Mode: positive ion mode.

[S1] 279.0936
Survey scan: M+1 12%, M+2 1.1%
77.0396 | 144
95.0056 | 100
118.0788 | 58
133.0207 | 46
154.0736 | 65
155.0797 | 115
171.0378 | 257
173.0460 | 98
173.0565 | 113
183.0332 | 107
201.0462 | 1000 <C12H10OP+ (*P(=O)(c1ccccc1)c1ccccc1)>
202.0494 | 142
255.9853 | 81
260.1479 | 46
279.0945 | 827 <C18H16OP+ (precursor)>
Call: Triphenylphosphine oxide, O=P(c1ccccc1)(c1ccccc1)c1ccccc1; C18H15OP, [M+H]+. No standard was run. Class: Benzene and substituted derivatives. This scan alone may not settle the call. Confidence 0.93. Observed at 6.3 min. Energy setting: 15.
Structure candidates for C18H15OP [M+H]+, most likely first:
  Triphenylphosphine oxide, O=P(c1ccccc1)(c1ccccc1)c1ccccc1 (93%)
  none of these (7%)

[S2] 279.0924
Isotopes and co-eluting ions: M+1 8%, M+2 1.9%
95.0047 | 73
145.0203 | 54
155.8265 | 107
170.0286 | 61
171.0361 | 186
201.0465 | 1000 <C12H10OP+>
202.0513 | 96
279.0937 | 551 <C18H16OP+ (precursor)>
Call: Tentatively Triphenylphosphine oxide, O=P(c1ccccc1)(c1ccccc1)c1ccccc1 (C18H15OP, [M+H]+). Confidence 0.68. Observed at 6.3 min. Energy setting: 15.
Structure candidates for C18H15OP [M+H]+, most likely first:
  Triphenylphosphine oxide, O=P(c1ccccc1)(c1ccccc1)c1ccccc1 (68%)
  none of these (32%)

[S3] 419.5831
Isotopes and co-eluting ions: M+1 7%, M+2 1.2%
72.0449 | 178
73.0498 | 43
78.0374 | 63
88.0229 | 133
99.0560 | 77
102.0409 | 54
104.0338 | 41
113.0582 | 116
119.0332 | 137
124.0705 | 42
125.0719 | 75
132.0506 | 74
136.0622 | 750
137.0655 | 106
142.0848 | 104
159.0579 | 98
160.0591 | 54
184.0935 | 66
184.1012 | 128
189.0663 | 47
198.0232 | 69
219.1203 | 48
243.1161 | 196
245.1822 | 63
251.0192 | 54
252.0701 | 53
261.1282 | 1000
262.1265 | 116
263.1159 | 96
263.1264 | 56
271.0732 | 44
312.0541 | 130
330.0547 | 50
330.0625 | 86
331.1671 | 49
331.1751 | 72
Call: No confident formula. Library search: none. Observed at 6.0 min. Energy setting: 15.

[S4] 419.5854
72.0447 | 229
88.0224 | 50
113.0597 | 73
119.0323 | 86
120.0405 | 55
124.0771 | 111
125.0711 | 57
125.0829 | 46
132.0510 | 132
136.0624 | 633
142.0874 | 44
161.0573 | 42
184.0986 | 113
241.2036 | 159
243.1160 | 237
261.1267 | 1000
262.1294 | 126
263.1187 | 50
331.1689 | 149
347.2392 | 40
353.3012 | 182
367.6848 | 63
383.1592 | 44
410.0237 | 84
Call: No confident formula. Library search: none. Observed at 6.2 min. Energy setting: 15.

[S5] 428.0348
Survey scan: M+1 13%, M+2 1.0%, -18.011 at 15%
70.0277 | 122 <C3H4NO+>
119.0085 | 131 <C2H3N2O4+>
136.0609 | 1000
137.0650 | 76
137.0856 | 183
176.9932 | 127
186.0700 | 137 <C3H12N3O6+>
200.9336 | 305 <C2H3O7P2+>
219.1723 | 229
219.9321 | 142
281.0700 | 188
308.9459 | 132
363.0707 | 97
398.3331 | 97
Call: Tentative composition C10H16N5O10P2+. Confidence 0.63. Observed at 6.0 min. Energy setting: 15.
Structure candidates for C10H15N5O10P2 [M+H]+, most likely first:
  Adenosine 5'-diphosphate, Nc1ncnc2c1ncn2C1OC(COP(=O)(O)OP(=O)(O)O)C(O)C1O (22%)
  none of these (78%)

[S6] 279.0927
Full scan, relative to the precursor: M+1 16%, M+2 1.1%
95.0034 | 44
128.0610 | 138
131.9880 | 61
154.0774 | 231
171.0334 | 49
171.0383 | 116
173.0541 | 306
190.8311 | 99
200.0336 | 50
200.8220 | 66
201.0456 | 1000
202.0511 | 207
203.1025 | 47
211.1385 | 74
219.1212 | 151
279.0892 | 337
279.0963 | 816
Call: Composition C18H16OP+; not identified further. This scan alone may not settle the call. Observed at 6.1 min. Energy setting: 15.

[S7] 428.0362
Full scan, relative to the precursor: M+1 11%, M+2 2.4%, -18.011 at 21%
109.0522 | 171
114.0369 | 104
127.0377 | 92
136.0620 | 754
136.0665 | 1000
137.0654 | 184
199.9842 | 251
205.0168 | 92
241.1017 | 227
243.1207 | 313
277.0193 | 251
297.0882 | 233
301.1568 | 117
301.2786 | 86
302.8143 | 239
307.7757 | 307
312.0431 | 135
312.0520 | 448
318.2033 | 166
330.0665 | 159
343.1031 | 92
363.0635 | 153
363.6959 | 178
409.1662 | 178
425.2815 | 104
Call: Tentative composition C10H16N5O10P2+. Observed at 6.0 min. Energy setting: 15.

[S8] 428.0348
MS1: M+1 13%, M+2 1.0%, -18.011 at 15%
97.0269 | 76 <C5H5O2+>
136.0622 | 1000
137.0603 | 78
197.0311 | 69
200.9176 | 55
211.9524 | 102
227.0817 | 102
243.1162 | 55
258.7586 | 48
261.1265 | 57
312.0458 | 81
330.1473 | 67
331.1656 | 143
349.0825 | 121
351.9715 | 40 <C8H8N3O9P2+>
363.3036 | 45
392.2919 | 78
410.0244 | 70 <C10H14N5O9P2+>
410.0355 | 43
Call: [M+H]+ of C10H15N5O10P2; a weak lead is Adenosine 5'-diphosphate, Nc1ncnc2c1ncn2C1OC(COP(=O)(O)OP(=O)(O)O)C(O)C1O or something close to it. Confidence 0.53. Observed at 6.0 min. Energy setting: 15.
Structure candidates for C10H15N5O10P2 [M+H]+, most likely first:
  adenosine-2'-5'-diphosphate, Nc1ncnc2c1ncn2C1OC(COP(=O)(O)O)C(O)C1OP(=O)(O)O (18%)
  Adenosine 5'-diphosphate, Nc1ncnc2c1ncn2C1OC(COP(=O)(O)OP(=O)(O)O)C(O)C1O (13%)
  Adenosine 3',5'-diphosphate, Nc1ncnc2c1ncn2C1OC(COP(=O)(O)O)C(OP(=O)(O)O)C1O (9%)
  none of these (60%)

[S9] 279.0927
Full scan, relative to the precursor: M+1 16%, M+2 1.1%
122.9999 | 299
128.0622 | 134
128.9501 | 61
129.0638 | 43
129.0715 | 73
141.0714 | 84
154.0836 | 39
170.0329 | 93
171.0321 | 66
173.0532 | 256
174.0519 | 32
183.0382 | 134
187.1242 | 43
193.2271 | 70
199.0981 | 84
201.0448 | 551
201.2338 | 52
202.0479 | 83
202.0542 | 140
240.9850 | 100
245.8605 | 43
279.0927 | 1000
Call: Triphenylphosphine oxide, O=P(c1ccccc1)(c1ccccc1)c1ccccc1; C18H15OP, [M+H]+. No standard was run. Observed at 6.1 min. Energy setting: 15.

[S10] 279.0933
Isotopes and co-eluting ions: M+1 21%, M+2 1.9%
95.0039 | 91
129.0428 | 124
156.8868 | 42
171.0353 | 267
172.0379 | 51
183.0367 | 99
201.0469 | 1000 <C12H10OP+ (*P(=O)(c1ccccc1)c1ccccc1)>
202.0482 | 99
203.0502 | 66
209.8884 | 42
246.9923 | 84
279.0954 | 580 <C18H16OP+ (precursor)>
Call: Likely Triphenylphosphine oxide, O=P(c1ccccc1)(c1ccccc1)c1ccccc1 (C18H15OP, [M+H]+). Confidence 0.71. Observed at 6.2 min. Energy setting: 15.
Structure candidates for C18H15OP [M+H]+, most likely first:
  Triphenylphosphine oxide, O=P(c1ccccc1)(c1ccccc1)c1ccccc1 (71%)
  none of these (29%)

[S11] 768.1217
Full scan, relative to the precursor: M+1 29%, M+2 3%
88.0223 | 51 <C3H6NS+>
114.0367 | 202 <C5H8NS+>
125.0676 | 76
136.0632 | 80
142.0890 | 75
159.0566 | 225
184.0898 | 51
184.0969 | 60
213.1216 | 40
229.0625 | 69
229.0988 | 40
241.0972 | 115
243.1354 | 85
246.8968 | 58
260.9626 | 64
261.1268 | 1000
275.8657 | 73
342.0919 | 95
364.2722 | 69 <C19H34N5O2+>
423.9214 | 53
428.0334 | 111
429.0397 | 44
430.8965 | 71
508.0061 | 45
590.2528 | 51
598.9119 | 85
671.0635 | 84
707.8280 | 47
Call: Likely Coenzyme a, CC(C)(COP(=O)(O)OP(=O)(O)OCC1OC(n2cnc3c(N)ncnc32)C(O)C1OP(=O)(O)O)C(O)C(=O)NCCC(=O)NCCS (C21H36N7O16P3S, [M+H]+). Confidence 0.77. Observed at 6.0 min. Energy setting: 15.
Structure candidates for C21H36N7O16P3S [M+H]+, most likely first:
  Coenzyme a, CC(C)(COP(=O)(O)OP(=O)(O)OCC1OC(n2cnc3c(N)ncnc32)C(O)C1OP(=O)(O)O)C(O)C(=O)NCCC(=O)NCCS (77%)
  CC(C)(COP(=O)(O)OP(=O)(O)OCC1OC(n2cnc3c(N)ncnc32)C(OP(=O)(O)O)C1O)C(O)C(=O)NCCC(=O)NCCS (5%)
  CC(C)(COP(=O)(OCC1OC(n2cnc3c(N)ncnc32)C(O)C1OP(=O)(O)O)OP(=O)(O)O)C(O)C(=O)NCCC(=O)NCCS (4%)
  CC(C)(CC(O)C(=O)NCCC(=O)NCCS)OP(=O)(O)OP(=O)(O)OCC1OC(n2cnc3c(N)ncnc32)C(O)C1OP(=O)(O)O (3%)
  none of these (11%)

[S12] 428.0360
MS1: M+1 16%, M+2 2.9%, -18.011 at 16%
72.0451 | 523 <C3H6NO+>
85.0648 | 142 <C5H9O+>
115.0387 | 167 <C5H7O3+>
119.0362 | 254
136.0614 | 1000
148.0649 | 146
172.9076 | 151
198.9780 | 125
216.8680 | 247
216.9908 | 63
248.8497 | 79
302.9859 | 260
310.2846 | 71
312.0464 | 71
331.1713 | 96
332.8480 | 96
363.0676 | 79
382.0829 | 96
Call: [M+H]+ of C10H15N5O10P2; a weak lead is Adenosine 5'-diphosphate, Nc1ncnc2c1ncn2C1OC(COP(=O)(O)OP(=O)(O)O)C(O)C1O or something close to it. Class: Purine nucleotides. Confidence 0.64. Observed at 6.1 min. Energy setting: 15.
Structure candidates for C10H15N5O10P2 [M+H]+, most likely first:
  Adenosine 5'-diphosphate, Nc1ncnc2c1ncn2C1OC(COP(=O)(O)OP(=O)(O)O)C(O)C1O (29%)
  Nc1ncnc2c1ncn2C1(P(=O)(O)O)OC(COP(=O)(O)O)C(O)C1O (4%)
  adenosine-2'-5'-diphosphate, Nc1ncnc2c1ncn2C1OC(COP(=O)(O)O)C(O)C1OP(=O)(O)O (3%)
  none of these (64%)

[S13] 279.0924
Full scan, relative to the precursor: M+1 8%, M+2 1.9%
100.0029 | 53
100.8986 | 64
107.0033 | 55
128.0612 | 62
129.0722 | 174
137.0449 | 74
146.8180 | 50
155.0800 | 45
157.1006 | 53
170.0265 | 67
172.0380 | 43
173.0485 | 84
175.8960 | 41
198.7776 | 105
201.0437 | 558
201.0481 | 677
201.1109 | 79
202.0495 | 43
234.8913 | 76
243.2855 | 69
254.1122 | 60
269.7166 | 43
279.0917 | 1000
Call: Tentative composition C18H16OP+. Observed at 6.3 min. Energy setting: 15.

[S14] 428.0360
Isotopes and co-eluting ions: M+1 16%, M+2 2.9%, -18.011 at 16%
95.0496 | 81
106.0650 | 74 <C7H8N+>
119.0309 | 74
136.0611 | 1000
136.0661 | 275
137.0667 | 186
141.0674 | 186
143.0520 | 66
152.0708 | 159
204.9380 | 116
216.9839 | 143
225.9423 | 78
242.8152 | 155
243.1035 | 66
247.8920 | 174
251.0813 | 89
260.1128 | 93
269.0753 | 78
295.3147 | 155
312.0481 | 345
316.2908 | 182
331.1753 | 151
334.0276 | 66
363.2500 | 116
380.9961 | 178 <C9H11N4O9P2+>
391.9043 | 136
403.1538 | 109
Call: Tentative composition C10H16N5O10P2+. Confidence 0.60. Observed at 6.1 min. Energy setting: 15.

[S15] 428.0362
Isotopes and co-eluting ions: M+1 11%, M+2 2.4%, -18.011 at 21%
72.0816 | 57 <C4H10N+>
99.0495 | 88
119.0117 | 75
119.0321 | 62
136.0620 | 1000
138.0617 | 57
142.0356 | 103
158.9798 | 101
181.0217 | 88
183.1141 | 44 <C9H15N2O2+>
184.9135 | 57
202.0692 | 42
236.0571 | 83 <C8H16NO3P2+>
241.1003 | 141
266.9401 | 51
302.9884 | 147
312.0503 | 136
320.9964 | 70 <C4H11N4O9P2+>
330.0666 | 83
Call: Likely Adenosine 3',5'-diphosphate, Nc1ncnc2c1ncn2C1OC(COP(=O)(O)O)C(OP(=O)(O)O)C1O or a close isomer (C10H15N5O10P2, [M+H]+). Confidence 0.87. Observed at 6.0 min. Energy setting: 15.
Structure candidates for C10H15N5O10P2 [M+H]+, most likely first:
  Adenosine 3',5'-diphosphate, Nc1ncnc2c1ncn2C1OC(COP(=O)(O)O)C(OP(=O)(O)O)C1O (38%)
  Adenosine 5'-diphosphate, Nc1ncnc2c1ncn2C1OC(COP(=O)(O)OP(=O)(O)O)C(O)C1O (6%)
  adenosine-2'-5'-diphosphate, Nc1ncnc2c1ncn2C1OC(COP(=O)(O)O)C(O)C1OP(=O)(O)O (4%)
  Nc1ncnc2c1ncn2C1(P(=O)(O)O)OC(CO)C(O)C1(O)P(=O)(O)O (3%)
  none of these (49%)

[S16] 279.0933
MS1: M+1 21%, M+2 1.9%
77.0401 | 127
95.0854 | 51
128.0596 | 47
128.9524 | 47
133.0221 | 62
134.0956 | 41
143.1491 | 45
147.0378 | 47
154.0770 | 162
171.0360 | 90
173.0500 | 172
183.0360 | 101
201.0461 | 1000 <C12H10OP+>
202.0456 | 122
202.0506 | 43
203.1066 | 92
209.1331 | 84
240.9830 | 57
279.0927 | 654 <C18H16OP+ (precursor)>
Call: Likely formula C18H15OP ([M+H]+, ion C18H16OP+). This scan alone may not settle the call. Confidence 0.93. Observed at 6.2 min. Energy setting: 15.
Structure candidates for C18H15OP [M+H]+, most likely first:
  Triphenylphosphine oxide, O=P(c1ccccc1)(c1ccccc1)c1ccccc1 (10%)
  none of these (90%)

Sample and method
MS platform: Waters SYNAPT G2-S
